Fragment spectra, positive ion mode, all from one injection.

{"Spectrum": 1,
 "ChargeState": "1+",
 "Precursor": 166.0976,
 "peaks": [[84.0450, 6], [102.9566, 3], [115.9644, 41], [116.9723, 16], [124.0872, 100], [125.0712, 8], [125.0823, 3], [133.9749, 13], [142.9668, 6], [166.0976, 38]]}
Likely formula C8H11N3O ([M+H]+, ion C8H12N3O+). This scan alone may not settle the call. Estimated probability 0.82. RT = 5.6 min.
Annotated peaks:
84.0450: C4H6NO+
124.0872: C6H10N3+
125.0712: C6H9N2O+
166.0976: precursor
Chance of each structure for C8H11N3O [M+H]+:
0.07 N-(2,5-dimethylpyrimidin-4-yl)acetamide, CC(=O)Nc1nc(C)ncc1C (in silico)
0.04 N-(4,6-dimethylpyrimidin-2-yl)acetamide, CC(=O)Nc1nc(C)cc(C)n1
0.89 something else

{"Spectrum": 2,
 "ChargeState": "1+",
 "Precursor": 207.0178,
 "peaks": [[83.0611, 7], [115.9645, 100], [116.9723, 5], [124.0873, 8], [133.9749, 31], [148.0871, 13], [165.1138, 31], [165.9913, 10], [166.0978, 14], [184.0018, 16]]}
By mass alone: 83.0611 C4H7N2+. RT = 6.8 min

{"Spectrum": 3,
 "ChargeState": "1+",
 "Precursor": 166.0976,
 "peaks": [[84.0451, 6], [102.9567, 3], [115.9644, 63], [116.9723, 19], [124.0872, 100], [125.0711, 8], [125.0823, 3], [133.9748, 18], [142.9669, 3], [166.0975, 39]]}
Likely formula C8H11N3O ([M+H]+, ion C8H12N3O+). This scan alone may not settle the call. Estimated probability 0.88. RT = 5.8 min.
Annotated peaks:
84.0451: C4H6NO+
124.0872: C6H10N3+
125.0711: C6H9N2O+
166.0975: precursor

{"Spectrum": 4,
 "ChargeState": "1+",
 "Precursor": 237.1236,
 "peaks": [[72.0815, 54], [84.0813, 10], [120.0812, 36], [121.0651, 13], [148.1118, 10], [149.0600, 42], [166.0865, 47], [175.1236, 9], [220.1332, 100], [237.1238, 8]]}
Likely formula C12H16N2O3 ([M+H]+, ion C12H17N2O3+). Estimated probability 0.97. RT = 0.8 min.
Annotated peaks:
72.0815: C4H10N+
84.0813: C5H10N+
120.0812: C8H10N+
121.0651: C8H9O+
148.1118: C10H14N+
149.0600: C9H9O2+
166.0865: C9H12NO2+
175.1236: C11H15N2+
237.1238: precursor
Chance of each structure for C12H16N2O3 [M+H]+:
0.16 Ala-phe, CC(N)C(=O)NC(Cc1ccccc1)C(=O)O
0.10 beta-Ala-Phe, NCCC(=O)NC(Cc1ccccc1)C(=O)O
0.03 2-[[2-(methylamino)acetyl]amino]-3-phenylpropanoic acid, CNCC(=O)NC(Cc1ccccc1)C(=O)O (in silico)
0.71 something else

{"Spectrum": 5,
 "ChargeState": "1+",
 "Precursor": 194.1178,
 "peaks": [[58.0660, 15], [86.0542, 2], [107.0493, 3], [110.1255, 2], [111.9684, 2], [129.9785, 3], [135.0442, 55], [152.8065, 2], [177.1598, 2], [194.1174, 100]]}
[M]+ of C11H16NO2; best candidate, uncertain: (4-carboxyphenyl)methyl-trimethylazanium, C[N+](C)(C)Cc1ccc(C(=O)O)cc1. Estimated probability 0.58. RT = 6.0 min.
Annotated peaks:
58.0660: C3H8N+
107.0493: C7H7O+
135.0442: C8H7O2+
194.1174: precursor
Chance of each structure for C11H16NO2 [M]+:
0.58 (4-carboxyphenyl)methyl-trimethylazanium, C[N+](C)(C)Cc1ccc(C(=O)O)cc1
0.06 (3-carboxyphenyl)methyl-trimethylazanium, C[N+](C)(C)Cc1cccc(C(=O)O)c1
0.36 something else

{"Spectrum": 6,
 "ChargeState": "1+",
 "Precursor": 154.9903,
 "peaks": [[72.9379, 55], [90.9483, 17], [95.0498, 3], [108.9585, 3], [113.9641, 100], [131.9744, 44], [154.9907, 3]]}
Reads as inorganic or metal-containing ion. Estimated probability 0.80. RT = 6.0 min

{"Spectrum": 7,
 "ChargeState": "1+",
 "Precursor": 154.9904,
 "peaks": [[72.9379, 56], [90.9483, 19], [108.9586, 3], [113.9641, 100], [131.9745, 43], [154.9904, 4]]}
Reads as inorganic or metal-containing ion. Estimated probability 0.80. RT = 6.8 min

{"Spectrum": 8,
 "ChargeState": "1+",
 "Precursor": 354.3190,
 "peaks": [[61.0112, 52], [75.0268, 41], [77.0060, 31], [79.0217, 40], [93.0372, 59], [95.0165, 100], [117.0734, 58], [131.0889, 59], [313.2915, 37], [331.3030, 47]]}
Unknown. RT = 6.3 min

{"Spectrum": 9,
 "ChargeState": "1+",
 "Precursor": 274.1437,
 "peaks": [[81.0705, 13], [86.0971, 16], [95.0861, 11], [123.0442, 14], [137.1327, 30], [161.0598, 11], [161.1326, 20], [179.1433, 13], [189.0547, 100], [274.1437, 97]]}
[M+H]+ of C16H19NO3; best candidate, uncertain: O=C(C=CC=Cc1ccc(O)c(O)c1)N1CCCCC1. Estimated probability 0.54. RT = 3.9 min.
Annotated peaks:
81.0705: C6H9+
86.0971: C5H12N+
95.0861: C7H11+
123.0442: C7H7O2+
137.1327: C10H17+
161.0598: C10H9O2+
161.1326: C12H17+
189.0547: C11H9O3+
274.1437: precursor
Chance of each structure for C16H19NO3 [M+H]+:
0.54 O=C(C=CC=Cc1ccc(O)c(O)c1)N1CCCCC1
0.46 something else

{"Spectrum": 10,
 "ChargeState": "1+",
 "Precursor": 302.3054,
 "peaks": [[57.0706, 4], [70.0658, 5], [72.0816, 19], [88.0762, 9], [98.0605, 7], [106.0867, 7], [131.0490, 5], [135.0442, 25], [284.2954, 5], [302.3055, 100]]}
Ion formula C18H40NO2+; adduct and structure open. Class: Fatty Acyls. Estimated probability 1.00. RT = 4.8 min.
Annotated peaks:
57.0706: C4H9+
284.2954: C18H38NO+
302.3055: precursor

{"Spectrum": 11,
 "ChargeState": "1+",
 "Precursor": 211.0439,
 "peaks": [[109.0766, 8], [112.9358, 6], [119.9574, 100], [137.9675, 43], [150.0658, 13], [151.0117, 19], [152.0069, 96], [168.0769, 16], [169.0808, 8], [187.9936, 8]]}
Unassigned. RT = 6.6 min

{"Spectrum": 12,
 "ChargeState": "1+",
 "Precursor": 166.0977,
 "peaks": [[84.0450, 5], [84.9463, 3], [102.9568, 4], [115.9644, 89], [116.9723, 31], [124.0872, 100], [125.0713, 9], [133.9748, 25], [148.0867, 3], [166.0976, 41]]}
Ion formula C8H12N3O+; adduct and structure open. This scan alone may not settle the call. Much of the strong signal is not assigned to this ion. RT = 6.1 min

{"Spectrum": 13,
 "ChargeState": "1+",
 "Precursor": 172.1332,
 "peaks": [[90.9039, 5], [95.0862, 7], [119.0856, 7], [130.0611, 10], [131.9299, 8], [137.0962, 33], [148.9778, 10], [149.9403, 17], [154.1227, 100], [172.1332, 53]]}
Likely gabapentin, NCC1(CC(=O)O)CCCCC1 (C9H17NO2, [M+H]+). Estimated probability 0.71. RT = 5.1 min.
Annotated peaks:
95.0862: C7H11+
119.0856: C9H11+
137.0962: C9H13O+
154.1227: C9H16NO+
172.1332: precursor
Chance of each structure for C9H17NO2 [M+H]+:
0.71 gabapentin, NCC1(CC(=O)O)CCCCC1
0.29 something else

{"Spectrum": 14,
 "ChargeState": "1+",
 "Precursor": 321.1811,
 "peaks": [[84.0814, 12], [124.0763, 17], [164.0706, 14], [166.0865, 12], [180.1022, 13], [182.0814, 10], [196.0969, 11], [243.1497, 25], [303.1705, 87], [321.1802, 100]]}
Likely formula C17H24N2O4 ([M+H]+, ion C17H25N2O4+). This scan alone may not settle the call. Estimated probability 0.74. RT = 2.6 min.
Annotated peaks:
84.0814: C5H10N+
124.0763: C7H10NO+
164.0706: C9H10NO2+
166.0865: C9H12NO2+
180.1022: C10H14NO2+
182.0814: C9H12NO3+
196.0969: C10H14NO3+
243.1497: C15H19N2O+
303.1705: C17H23N2O3+
321.1802: precursor

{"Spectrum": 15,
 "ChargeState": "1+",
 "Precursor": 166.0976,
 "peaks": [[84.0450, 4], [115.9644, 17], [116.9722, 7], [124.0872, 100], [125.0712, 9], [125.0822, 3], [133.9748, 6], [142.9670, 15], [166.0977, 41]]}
Likely formula C8H11N3O ([M+H]+, ion C8H12N3O+). Estimated probability 0.88. RT = 4.8 min.
Annotated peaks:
84.0450: C4H6NO+
124.0872: C6H10N3+
125.0712: C6H9N2O+
166.0977: precursor
Chance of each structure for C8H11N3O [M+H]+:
0.08 N-(2,5-dimethylpyrimidin-4-yl)acetamide, CC(=O)Nc1nc(C)ncc1C (in silico)
0.04 N-(4,6-dimethylpyrimidin-2-yl)acetamide, CC(=O)Nc1nc(C)cc(C)n1
0.88 something else

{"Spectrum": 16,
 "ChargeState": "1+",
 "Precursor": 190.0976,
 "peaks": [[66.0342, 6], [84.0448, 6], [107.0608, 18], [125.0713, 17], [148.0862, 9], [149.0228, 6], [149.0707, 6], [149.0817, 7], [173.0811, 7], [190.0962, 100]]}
Losses from the precursor: C2H2O to 148.0862. By mass alone: 107.0608 C6H7N2+, 84.0448 C4H6NO+, 66.0342 C4H4N+. RT = 7.0 min

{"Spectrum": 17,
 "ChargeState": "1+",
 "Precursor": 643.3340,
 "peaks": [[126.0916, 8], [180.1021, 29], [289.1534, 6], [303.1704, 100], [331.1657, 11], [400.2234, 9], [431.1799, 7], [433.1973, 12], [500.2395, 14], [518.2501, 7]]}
Likely formula C33H46N4O9 ([M+H]+, ion C33H47N4O9+). Estimated probability 0.80. RT = 3.5 min.
Annotated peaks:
126.0916: C7H12NO+
180.1021: C10H14NO2+
303.1704: C17H23N2O3+
331.1657: C18H23N2O4+
400.2234: C22H30N3O4+
433.1973: C22H29N2O7+
500.2395: C26H34N3O7+
518.2501: C26H36N3O8+

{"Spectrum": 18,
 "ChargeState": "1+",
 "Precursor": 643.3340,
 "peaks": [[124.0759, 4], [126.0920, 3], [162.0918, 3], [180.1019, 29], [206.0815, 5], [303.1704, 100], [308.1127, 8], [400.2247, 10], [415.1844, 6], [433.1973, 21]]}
Likely formula C33H46N4O9 ([M+H]+, ion C33H47N4O9+). This scan alone may not settle the call. Estimated probability 0.76. RT = 4.1 min.
Annotated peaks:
180.1019: C10H14NO2+
206.0815: C11H12NO3+
303.1704: C17H23N2O3+
308.1127: C15H18NO6+
400.2247: C22H30N3O4+
415.1844: C17H27N4O8+
433.1973: C22H29N2O7+

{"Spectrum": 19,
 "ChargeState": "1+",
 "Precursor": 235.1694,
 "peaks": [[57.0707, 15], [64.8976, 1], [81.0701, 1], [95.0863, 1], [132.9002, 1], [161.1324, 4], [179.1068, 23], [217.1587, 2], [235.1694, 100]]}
Likely 3,5-Ditert-butyl-4-hydroxybenzaldehyde, CC(C)(C)c1cc(C=O)cc(C(C)(C)C)c1O (C15H22O2, [M+H]+). Estimated probability 0.86. RT = 5.3 min.
Annotated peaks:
57.0707: C4H9+ (piece *C(C)(C)C)
81.0701: C6H9+
95.0863: C7H11+
161.1324: C12H17+
179.1068: C11H15O2+ (piece *c1cc(C=O)cc(C(C)(C)C)c1O)
217.1587: C15H21O+
235.1694: precursor
Chance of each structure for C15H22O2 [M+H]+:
0.86 3,5-Ditert-butyl-4-hydroxybenzaldehyde, CC(C)(C)c1cc(C=O)cc(C(C)(C)C)c1O
0.06 3,5-Di-tert-butylsalicylaldehyde, CC(C)(C)c1cc(C=O)c(O)c(C(C)(C)C)c1
0.08 something else

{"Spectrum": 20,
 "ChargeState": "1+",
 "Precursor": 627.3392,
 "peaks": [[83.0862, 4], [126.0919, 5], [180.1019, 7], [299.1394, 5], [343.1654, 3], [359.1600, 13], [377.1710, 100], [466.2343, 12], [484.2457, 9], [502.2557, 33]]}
Best ion formula, uncertain: C33H47N4O8+. Estimated probability 0.63. RT = 3.3 min.
Annotated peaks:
126.0919: C7H12NO+
180.1019: C10H14NO2+
299.1394: C17H19N2O3+
359.1600: C19H23N2O5+
377.1710: C19H25N2O6+
466.2343: C26H32N3O5+
484.2457: C26H34N3O6+
502.2557: C26H36N3O7+

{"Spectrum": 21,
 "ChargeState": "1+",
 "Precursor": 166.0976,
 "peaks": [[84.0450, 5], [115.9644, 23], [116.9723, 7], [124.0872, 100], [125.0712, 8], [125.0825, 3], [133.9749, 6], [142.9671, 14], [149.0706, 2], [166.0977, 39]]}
Likely formula C8H11N3O ([M+H]+, ion C8H12N3O+). Estimated probability 0.88. RT = 5.1 min.
Annotated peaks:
84.0450: C4H6NO+
124.0872: C6H10N3+
125.0712: C6H9N2O+
166.0977: precursor
Chance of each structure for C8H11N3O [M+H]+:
0.08 N-(2,5-dimethylpyrimidin-4-yl)acetamide, CC(=O)Nc1nc(C)ncc1C (in silico)
0.04 N-(4,6-dimethylpyrimidin-2-yl)acetamide, CC(=O)Nc1nc(C)cc(C)n1
0.88 something else

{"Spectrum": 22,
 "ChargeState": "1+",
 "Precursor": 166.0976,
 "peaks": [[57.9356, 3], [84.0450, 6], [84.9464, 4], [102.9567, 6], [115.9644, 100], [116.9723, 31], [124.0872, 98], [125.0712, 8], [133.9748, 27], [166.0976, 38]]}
Ion formula C8H12N3O+; adduct and structure open. This scan alone may not settle the call. Much of the strong signal is not assigned to this ion. RT = 6.6 min

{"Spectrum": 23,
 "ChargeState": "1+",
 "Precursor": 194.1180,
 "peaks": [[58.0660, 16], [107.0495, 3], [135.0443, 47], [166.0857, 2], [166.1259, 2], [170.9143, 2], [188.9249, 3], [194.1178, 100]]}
Tentatively (4-carboxyphenyl)methyl-trimethylazanium, C[N+](C)(C)Cc1ccc(C(=O)O)cc1 or a related isomer (C11H16NO2, [M]+). Estimated probability 0.52. RT = 2.0 min.
Annotated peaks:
58.0660: C3H8N+
107.0495: C7H7O+
135.0443: C8H7O2+
166.0857: C9H12NO2+
194.1178: precursor
Chance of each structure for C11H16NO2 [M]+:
0.35 (4-carboxyphenyl)methyl-trimethylazanium, C[N+](C)(C)Cc1ccc(C(=O)O)cc1
0.06 (3-carboxyphenyl)methyl-trimethylazanium, C[N+](C)(C)Cc1cccc(C(=O)O)c1
0.59 something else

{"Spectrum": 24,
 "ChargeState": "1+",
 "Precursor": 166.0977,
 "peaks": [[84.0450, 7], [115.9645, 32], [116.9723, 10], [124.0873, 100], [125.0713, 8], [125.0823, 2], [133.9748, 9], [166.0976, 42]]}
Likely formula C8H11N3O ([M+H]+, ion C8H12N3O+). This scan alone may not settle the call. Estimated probability 0.87. RT = 7.1 min.
Annotated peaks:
84.0450: C4H6NO+
124.0873: C6H10N3+
125.0713: C6H9N2O+
166.0976: precursor

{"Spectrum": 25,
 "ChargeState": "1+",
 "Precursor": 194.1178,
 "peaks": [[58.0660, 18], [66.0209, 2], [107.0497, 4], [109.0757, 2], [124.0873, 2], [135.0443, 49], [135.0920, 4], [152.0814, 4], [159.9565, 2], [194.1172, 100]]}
[M]+ of C11H16NO2; best candidate, uncertain: (4-carboxyphenyl)methyl-trimethylazanium, C[N+](C)(C)Cc1ccc(C(=O)O)cc1. Estimated probability 0.56. RT = 6.8 min.
Annotated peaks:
58.0660: C3H8N+
107.0497: C7H7O+
135.0443: C8H7O2+
194.1172: precursor
Chance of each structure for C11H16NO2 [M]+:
0.56 (4-carboxyphenyl)methyl-trimethylazanium, C[N+](C)(C)Cc1ccc(C(=O)O)cc1
0.06 (3-carboxyphenyl)methyl-trimethylazanium, C[N+](C)(C)Cc1cccc(C(=O)O)c1
0.38 something else

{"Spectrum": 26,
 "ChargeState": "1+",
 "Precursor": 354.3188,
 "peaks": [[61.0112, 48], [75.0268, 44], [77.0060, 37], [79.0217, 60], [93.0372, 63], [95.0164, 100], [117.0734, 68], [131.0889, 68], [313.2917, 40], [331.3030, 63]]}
No confident match or formula. RT = 6.6 min

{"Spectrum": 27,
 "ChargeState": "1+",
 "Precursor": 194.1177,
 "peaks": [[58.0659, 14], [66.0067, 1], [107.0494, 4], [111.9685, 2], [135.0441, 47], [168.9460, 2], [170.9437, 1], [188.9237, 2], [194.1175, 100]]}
[M]+ of C11H16NO2; best candidate, uncertain: (4-carboxyphenyl)methyl-trimethylazanium, C[N+](C)(C)Cc1ccc(C(=O)O)cc1. Estimated probability 0.58. RT = 5.1 min.
Annotated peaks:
58.0659: C3H8N+
107.0494: C7H7O+
135.0441: C8H7O2+
194.1175: precursor
Chance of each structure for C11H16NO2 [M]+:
0.58 (4-carboxyphenyl)methyl-trimethylazanium, C[N+](C)(C)Cc1ccc(C(=O)O)cc1
0.06 (3-carboxyphenyl)methyl-trimethylazanium, C[N+](C)(C)Cc1cccc(C(=O)O)c1
0.36 something else

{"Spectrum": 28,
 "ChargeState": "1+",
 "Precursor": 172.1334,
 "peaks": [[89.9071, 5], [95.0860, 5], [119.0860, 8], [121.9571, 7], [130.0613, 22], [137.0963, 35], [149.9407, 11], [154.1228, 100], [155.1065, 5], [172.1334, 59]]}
Likely gabapentin, NCC1(CC(=O)O)CCCCC1 (C9H17NO2, [M+H]+). Class: Carboxylic acids and derivatives. Estimated probability 0.70. RT = 6.2 min.
Annotated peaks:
95.0860: C7H11+
119.0860: C9H11+
137.0963: C9H13O+
154.1228: C9H16NO+
155.1065: C9H15O2+
172.1334: precursor
Chance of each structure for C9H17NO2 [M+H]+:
0.70 gabapentin, NCC1(CC(=O)O)CCCCC1
0.30 something else

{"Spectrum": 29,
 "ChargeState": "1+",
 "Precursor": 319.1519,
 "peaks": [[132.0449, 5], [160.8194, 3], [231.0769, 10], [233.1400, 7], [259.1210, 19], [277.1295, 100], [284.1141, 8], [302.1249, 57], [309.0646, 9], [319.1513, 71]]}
Best ion formula, uncertain: C14H19N6O3+. Estimated probability 0.77. RT = 1.9 min.
Annotated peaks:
132.0449: C8H6NO+
231.0769: C12H11N2O3+
233.1400: C12H17N4O+
277.1295: C13H17N4O3+
284.1141: C14H14N5O2+
302.1249: C14H16N5O3+
319.1513: precursor

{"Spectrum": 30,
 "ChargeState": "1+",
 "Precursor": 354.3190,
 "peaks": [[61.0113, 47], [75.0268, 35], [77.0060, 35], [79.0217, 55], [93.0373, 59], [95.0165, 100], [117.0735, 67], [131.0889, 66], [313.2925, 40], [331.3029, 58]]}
No confident match or formula. RT = 6.8 min

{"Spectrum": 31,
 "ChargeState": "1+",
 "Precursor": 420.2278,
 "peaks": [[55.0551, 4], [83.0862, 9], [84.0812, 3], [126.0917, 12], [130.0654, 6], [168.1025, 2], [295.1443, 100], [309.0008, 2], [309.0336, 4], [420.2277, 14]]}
Best ion formula, uncertain: C25H30N3O3+. Estimated probability 0.71. RT = 3.6 min.
Annotated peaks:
55.0551: C4H7+
83.0862: C6H11+
126.0917: C7H12NO+
130.0654: C9H8N+
295.1443: C18H19N2O2+
420.2277: precursor

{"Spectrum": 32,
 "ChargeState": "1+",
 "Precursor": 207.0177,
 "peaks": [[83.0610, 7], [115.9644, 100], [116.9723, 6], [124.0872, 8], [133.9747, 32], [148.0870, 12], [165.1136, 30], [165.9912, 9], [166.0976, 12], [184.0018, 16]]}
By mass alone: 83.0610 C4H7N2+. RT = 6.2 min

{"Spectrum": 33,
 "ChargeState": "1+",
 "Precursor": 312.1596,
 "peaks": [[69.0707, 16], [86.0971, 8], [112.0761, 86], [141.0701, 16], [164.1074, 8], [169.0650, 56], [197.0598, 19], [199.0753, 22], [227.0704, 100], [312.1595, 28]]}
Likely Piperettine, O=C(C=CC=CC=Cc1ccc2c(c1)OCO2)N1CCCCC1 (C19H21NO3, [M+H]+). Estimated probability 0.72. RT = 5.2 min.
Annotated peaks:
69.0707: C5H9+
86.0971: C5H12N+ (piece *N1CCCCC1)
112.0761: C6H10NO+ (piece *C(=O)N1CCCCC1)
141.0701: C11H9+
164.1074: C10H14NO+ (piece *C=CC=CC(=O)N1CCCCC1)
169.0650: C12H9O+
197.0598: C13H9O2+
199.0753: C13H11O2+ (piece *C=CC=CC=Cc1ccc2c(c1)OCO2)
227.0704: C14H11O3+ (piece *C(=O)C=CC=CC=Cc1ccc2c(c1)OCO2)
312.1595: precursor
Chance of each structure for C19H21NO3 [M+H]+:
0.72 Piperettine, O=C(C=CC=CC=Cc1ccc2c(c1)OCO2)N1CCCCC1
0.28 something else

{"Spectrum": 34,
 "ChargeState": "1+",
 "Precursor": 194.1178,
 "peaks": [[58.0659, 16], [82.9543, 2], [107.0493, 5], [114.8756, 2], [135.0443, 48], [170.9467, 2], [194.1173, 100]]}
[M]+ of C11H16NO2; best candidate, uncertain: (4-carboxyphenyl)methyl-trimethylazanium, C[N+](C)(C)Cc1ccc(C(=O)O)cc1. Estimated probability 0.58. RT = 6.5 min.
Annotated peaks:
58.0659: C3H8N+
107.0493: C7H7O+
135.0443: C8H7O2+
194.1173: precursor
Chance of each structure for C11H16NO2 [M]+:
0.58 (4-carboxyphenyl)methyl-trimethylazanium, C[N+](C)(C)Cc1ccc(C(=O)O)cc1
0.06 (3-carboxyphenyl)methyl-trimethylazanium, C[N+](C)(C)Cc1cccc(C(=O)O)c1
0.36 something else

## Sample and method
Organism or sample type: Homo sapiens
Acquired on: Q Exactive
Study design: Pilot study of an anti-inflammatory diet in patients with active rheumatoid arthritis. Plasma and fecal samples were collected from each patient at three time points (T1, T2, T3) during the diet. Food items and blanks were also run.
Time: visit T2
Treatment: anti-inflammatory diet
Method: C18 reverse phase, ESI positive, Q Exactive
Clinical group: rheumatoid arthritis
Extract: methanol-water (1:1)
Material: feces
Dataset: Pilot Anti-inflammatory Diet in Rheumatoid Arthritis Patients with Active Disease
Keywords: rheumatoid arthritis, diet
MassIVE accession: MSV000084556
